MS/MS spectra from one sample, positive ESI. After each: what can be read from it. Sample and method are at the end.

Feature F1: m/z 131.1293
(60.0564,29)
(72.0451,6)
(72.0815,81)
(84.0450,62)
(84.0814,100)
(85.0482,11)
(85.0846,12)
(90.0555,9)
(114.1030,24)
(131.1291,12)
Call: Best ion formula, uncertain: C5H15N4+. Another ion of the same compound would help confirm this. tR 15 s.

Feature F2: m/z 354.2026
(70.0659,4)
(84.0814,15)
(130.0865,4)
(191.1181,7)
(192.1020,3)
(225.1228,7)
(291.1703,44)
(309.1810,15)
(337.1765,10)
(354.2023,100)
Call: Best ion formula, uncertain: C17H28N3O5+. tR 32 s.
Annotated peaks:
- m/z 354.2023 C17H28N3O5+ precursor
- m/z 337.1765 C17H25N2O5+ (NH3 lost)
- m/z 309.1810 C16H25N2O4+ (CH3NO lost)
- m/z 291.1703 C16H23N2O3+ (CH5NO2 lost)
- m/z 192.1020 C11H14NO2+ (C6H14N2O3 lost)
- m/z 191.1181 C11H15N2O+ (C6H13NO4 lost)
- m/z 130.0865 C6H12NO2+
- m/z 84.0814 C5H10N+
- m/z 70.0659 C4H8N+

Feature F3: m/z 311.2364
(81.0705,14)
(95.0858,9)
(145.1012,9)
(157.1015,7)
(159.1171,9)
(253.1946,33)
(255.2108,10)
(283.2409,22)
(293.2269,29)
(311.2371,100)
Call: Best ion formula, uncertain: C22H31O+. tR 276 s.
Structure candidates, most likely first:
- CC(C=O)C1CCC2C3=CC=C4CC(O)CCC4(C)C3CCC21C as [M+H-H2O]+: 29%
- CC(C=O)C1CCC2C3C(O)C=C4CC(O)CCC4(C)C3CCC12C as [M+H-2H2O]+: 6%
- CC(C(=O)O)C1CCC2C3CCC4=CCC=CC4(C)C3CCC12C as [M+H-H2O]+: 6%
- none of these: 59%
Annotated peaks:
- m/z 311.2371 C22H31O+ precursor
- m/z 293.2269 C22H29+ (H2O lost)
- m/z 255.2108 C19H27+ (C3H4O lost)
- m/z 253.1946 C19H25+ (C3H6O lost)
- m/z 159.1171 C12H15+ (C10H16O lost)
- m/z 157.1015 C12H13+ (C10H18O lost)
- m/z 145.1012 C11H13+ (C11H18O lost)
- m/z 95.0858 C7H11+
- m/z 81.0705 C6H9+

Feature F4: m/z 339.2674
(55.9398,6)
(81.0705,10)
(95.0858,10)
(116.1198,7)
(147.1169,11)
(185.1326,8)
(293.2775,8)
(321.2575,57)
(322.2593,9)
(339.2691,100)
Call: Best ion formula, uncertain: C24H35O+. tR 300 s.
Annotated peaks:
- m/z 339.2691 C24H35O+ precursor
- m/z 321.2575 C24H33+ (H2O lost)
- m/z 185.1326 C14H17+ (C10H18O lost)
- m/z 147.1169 C11H15+ (C13H20O lost)
- m/z 95.0858 C7H11+
- m/z 81.0705 C6H9+

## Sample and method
Sample origin: Rattus norvegicus
Instrument: Q Exactive
This injection: time: time point 1; material: feces; treatment: control diet; strain: Sprague Dawley; method: C18 reverse phase, positive mode, Q Exactive; extract: methanol-water methanol-water (1:1); latitude and longitude as deposited: 42.06 N, 87.67 W
Project: ONR Primary - Stool and Plasma
